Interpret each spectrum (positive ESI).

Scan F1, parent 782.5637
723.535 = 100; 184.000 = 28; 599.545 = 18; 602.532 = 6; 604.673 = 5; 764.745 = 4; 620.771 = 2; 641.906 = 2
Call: Tentative composition C42H82NNaO8P+. A better scan would help confirm this. RT = 75.7 min

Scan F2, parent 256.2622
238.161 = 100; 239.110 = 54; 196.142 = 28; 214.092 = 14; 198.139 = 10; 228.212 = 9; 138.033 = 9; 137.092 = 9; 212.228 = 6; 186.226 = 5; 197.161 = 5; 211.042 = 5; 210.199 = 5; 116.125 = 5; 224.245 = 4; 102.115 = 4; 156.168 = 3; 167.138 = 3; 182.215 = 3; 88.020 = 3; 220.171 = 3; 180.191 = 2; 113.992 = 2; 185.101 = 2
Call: Tentative composition C16H34NO+. A better scan would help confirm this. Much of the strong signal is not assigned to this ion. RT = 75.2 min

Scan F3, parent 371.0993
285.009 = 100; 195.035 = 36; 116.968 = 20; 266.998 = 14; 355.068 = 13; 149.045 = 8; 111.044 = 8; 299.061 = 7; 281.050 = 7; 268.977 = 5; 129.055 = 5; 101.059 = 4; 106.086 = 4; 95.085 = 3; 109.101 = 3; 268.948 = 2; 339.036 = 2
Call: Likely siloxane background ion. Confidence 0.95. RT = 75.2 min

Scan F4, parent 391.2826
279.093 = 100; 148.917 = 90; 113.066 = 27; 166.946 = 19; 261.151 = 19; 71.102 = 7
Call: Tentative composition C24H39O4+. A better scan would help confirm this. Much of the strong signal is not assigned to this ion. RT = 75.5 min

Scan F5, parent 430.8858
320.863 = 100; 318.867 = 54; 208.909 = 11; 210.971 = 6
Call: Likely inorganic or metal-containing ion. A better scan would help confirm this. Confidence 0.78. RT = 75.9 min

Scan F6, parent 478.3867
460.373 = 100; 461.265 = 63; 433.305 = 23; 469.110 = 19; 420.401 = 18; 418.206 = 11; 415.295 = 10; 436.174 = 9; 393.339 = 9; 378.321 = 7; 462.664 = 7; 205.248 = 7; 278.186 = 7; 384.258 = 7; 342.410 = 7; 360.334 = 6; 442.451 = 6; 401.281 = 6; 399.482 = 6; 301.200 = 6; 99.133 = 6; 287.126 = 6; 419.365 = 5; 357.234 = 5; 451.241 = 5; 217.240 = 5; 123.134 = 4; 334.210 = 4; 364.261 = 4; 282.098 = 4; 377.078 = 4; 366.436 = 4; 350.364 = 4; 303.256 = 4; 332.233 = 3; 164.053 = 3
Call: Tentative composition C29H52NO4+. RT = 75.2 min

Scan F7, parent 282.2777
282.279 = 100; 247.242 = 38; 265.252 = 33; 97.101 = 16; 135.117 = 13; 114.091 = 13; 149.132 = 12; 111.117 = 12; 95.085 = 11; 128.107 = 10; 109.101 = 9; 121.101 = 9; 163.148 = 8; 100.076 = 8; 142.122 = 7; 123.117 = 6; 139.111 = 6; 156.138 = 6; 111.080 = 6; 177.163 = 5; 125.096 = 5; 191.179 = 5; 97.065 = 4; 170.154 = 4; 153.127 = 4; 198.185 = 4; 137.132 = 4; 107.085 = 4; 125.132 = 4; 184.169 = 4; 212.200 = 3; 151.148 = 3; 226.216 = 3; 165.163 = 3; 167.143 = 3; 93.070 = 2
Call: A weak lead: FA 18:1 amide, C18H35NO, [M+H]+. Confidence 0.53. RT = 75.3 min.
Annotated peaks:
- m/z 93.070 C7H9+
- m/z 95.085 C7H11+
- m/z 97.065 C6H9O+
- m/z 97.101 C7H13+
- m/z 100.076 C5H10NO+
- m/z 107.085 C8H11+
- m/z 109.101 C8H13+
- m/z 111.080 C7H11O+
- m/z 111.117 C8H15+
- m/z 114.091 C6H12NO+
- m/z 121.101 C9H13+
- m/z 123.117 C9H15+
- m/z 125.096 C8H13O+
- m/z 125.132 C9H17+
- m/z 128.107 C7H14NO+
- m/z 135.117 C10H15+
- m/z 137.132 C10H17+
- m/z 139.111 C9H15O+
- m/z 142.122 C8H16NO+
- m/z 149.132 C11H17+
- m/z 151.148 C11H19+
- m/z 153.127 C10H17O+
- m/z 156.138 C9H18NO+
- m/z 165.163 C12H21+
- m/z 167.143 C11H19O+
- m/z 170.154 C10H20NO+
- m/z 184.169 C11H22NO+
- m/z 198.185 C12H24NO+
- m/z 212.200 C13H26NO+
- m/z 226.216 C14H28NO+
- m/z 247.242 C18H31+
- m/z 265.252 C18H33O+
- m/z 282.279 C18H36NO+ precursor

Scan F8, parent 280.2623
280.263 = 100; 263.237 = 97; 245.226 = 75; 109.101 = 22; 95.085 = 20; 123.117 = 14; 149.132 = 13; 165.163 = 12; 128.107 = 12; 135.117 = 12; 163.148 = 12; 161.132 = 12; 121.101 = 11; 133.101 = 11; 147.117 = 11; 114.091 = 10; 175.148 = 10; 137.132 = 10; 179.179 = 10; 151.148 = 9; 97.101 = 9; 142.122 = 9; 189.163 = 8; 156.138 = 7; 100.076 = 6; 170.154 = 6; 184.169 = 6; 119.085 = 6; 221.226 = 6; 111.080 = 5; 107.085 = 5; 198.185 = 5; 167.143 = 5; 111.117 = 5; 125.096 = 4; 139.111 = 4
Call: Probably FA 18:2 amide, C18H33NO, as [M+H]+. Confidence 0.77. RT = 75.7 min.
Annotated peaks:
- m/z 95.085 C7H11+
- m/z 97.101 C7H13+
- m/z 100.076 C5H10NO+
- m/z 107.085 C8H11+
- m/z 109.101 C8H13+
- m/z 111.080 C7H11O+
- m/z 111.117 C8H15+
- m/z 114.091 C6H12NO+
- m/z 119.085 C9H11+
- m/z 121.101 C9H13+
- m/z 123.117 C9H15+
- m/z 125.096 C8H13O+
- m/z 128.107 C7H14NO+
- m/z 133.101 C10H13+
- m/z 135.117 C10H15+
- m/z 137.132 C10H17+
- m/z 139.111 C9H15O+
- m/z 142.122 C8H16NO+
- m/z 147.117 C11H15+
- m/z 149.132 C11H17+
- m/z 151.148 C11H19+
- m/z 156.138 C9H18NO+
- m/z 163.148 C12H19+
- m/z 165.163 C12H21+
- m/z 167.143 C11H19O+
- m/z 170.154 C10H20NO+
- m/z 179.179 C13H23+
- m/z 184.169 C11H22NO+
- m/z 198.185 C12H24NO+
- m/z 221.226 C16H29+
- m/z 245.226 C18H29+
- m/z 263.237 C18H31O+
- m/z 280.263 C18H34NO+ precursor

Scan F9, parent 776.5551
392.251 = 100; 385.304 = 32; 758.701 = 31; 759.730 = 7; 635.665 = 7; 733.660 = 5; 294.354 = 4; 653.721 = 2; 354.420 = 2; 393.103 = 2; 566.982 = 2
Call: Tentative composition C45H79NO7P+. RT = 75.6 min

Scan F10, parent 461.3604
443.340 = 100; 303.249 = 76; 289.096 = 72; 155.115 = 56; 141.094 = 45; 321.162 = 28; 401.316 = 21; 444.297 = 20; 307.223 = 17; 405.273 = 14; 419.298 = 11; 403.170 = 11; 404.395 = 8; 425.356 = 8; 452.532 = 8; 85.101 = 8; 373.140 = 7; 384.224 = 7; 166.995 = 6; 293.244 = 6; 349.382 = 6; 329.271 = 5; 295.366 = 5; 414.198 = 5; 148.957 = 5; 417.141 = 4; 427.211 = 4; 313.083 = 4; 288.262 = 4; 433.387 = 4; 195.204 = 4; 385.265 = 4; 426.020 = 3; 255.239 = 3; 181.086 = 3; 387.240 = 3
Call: Tentative composition C29H49O4+. A better scan would help confirm this. Much of the strong signal is not assigned to this ion. RT = 75.6 min

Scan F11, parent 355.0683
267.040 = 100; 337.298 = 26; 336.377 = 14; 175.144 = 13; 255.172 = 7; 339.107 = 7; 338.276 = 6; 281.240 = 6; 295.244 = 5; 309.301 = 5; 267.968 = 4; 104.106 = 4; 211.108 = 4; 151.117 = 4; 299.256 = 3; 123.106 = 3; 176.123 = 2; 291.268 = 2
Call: Likely siloxane background ion. A better scan would help confirm this. Confidence 0.93. RT = 75.6 min

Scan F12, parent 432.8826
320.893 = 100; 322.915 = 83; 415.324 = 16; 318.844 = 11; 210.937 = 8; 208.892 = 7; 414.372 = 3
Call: Likely inorganic or metal-containing ion. Confidence 0.80. RT = 76.0 min

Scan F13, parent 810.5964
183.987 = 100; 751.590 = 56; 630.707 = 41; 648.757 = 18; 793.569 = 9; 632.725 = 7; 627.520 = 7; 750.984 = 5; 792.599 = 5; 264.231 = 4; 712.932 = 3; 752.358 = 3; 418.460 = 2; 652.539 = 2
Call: Tentative composition C46H85NO8P+. RT = 75.1 min

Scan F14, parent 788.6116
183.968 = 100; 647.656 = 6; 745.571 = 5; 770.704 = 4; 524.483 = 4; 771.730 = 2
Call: Tentative composition C44H87NO8P+. Much of the strong signal is not assigned to this ion. RT = 75.8 min

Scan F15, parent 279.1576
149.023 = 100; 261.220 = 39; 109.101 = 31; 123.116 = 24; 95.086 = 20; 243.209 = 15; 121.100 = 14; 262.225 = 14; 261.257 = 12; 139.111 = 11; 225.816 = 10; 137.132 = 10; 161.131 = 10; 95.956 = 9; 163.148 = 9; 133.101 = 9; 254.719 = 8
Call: Likely formula C16H22O4 ([M+H]+, ion C16H23O4+). Likely class: Benzene and substituted derivatives. Confidence 0.93. RT = 76.0 min.
Annotated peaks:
- m/z 95.086 C7H11+
- m/z 109.101 C8H13+
- m/z 121.100 C9H13+
- m/z 123.116 C9H15+
- m/z 133.101 C10H13+
- m/z 137.132 C10H17+
- m/z 139.111 C9H15O+
- m/z 149.023 C8H5O3+
- m/z 163.148 C12H19+
Chance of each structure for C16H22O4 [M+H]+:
- 0.20 Dibutyl phthalate, CCCCOC(=O)c1ccccc1C(=O)OCCCC
- 0.11 Diisobutyl phthalate, CC(C)COC(=O)c1ccccc1C(=O)OCC(C)C
- 0.06 MEHP, CCCCC(CC)COC(=O)c1ccccc1C(=O)O
- 0.04 Octyl hydrogen phthalate, CCCCCCCCOC(=O)c1ccccc1C(=O)O
- 0.59 none of these

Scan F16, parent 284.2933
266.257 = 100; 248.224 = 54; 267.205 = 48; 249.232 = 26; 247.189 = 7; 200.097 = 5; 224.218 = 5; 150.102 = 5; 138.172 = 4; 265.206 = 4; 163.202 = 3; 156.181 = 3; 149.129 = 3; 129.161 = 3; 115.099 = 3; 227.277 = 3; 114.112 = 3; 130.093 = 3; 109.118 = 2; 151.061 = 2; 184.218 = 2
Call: Composition C18H38NO+; not identified further. A better scan would help confirm this. Much of the strong signal is not assigned to this ion. RT = 75.4 min

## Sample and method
Organism: Mus musculus
Instrument: LTQ Orbitrap Velos
Study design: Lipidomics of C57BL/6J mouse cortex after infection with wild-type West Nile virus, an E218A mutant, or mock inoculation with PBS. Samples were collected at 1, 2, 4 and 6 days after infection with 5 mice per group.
Sample: time: 2 days; material: brain cortex; strain: C57BL/6J; method: LC-MS/MS lipidomics, positive mode, C18 150 mm; extract: MPLEx chloroform/methanol, lipid phase; treatment: mock (PBS)
Title: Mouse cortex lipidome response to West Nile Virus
Keywords: omics, lipidomics, WNV
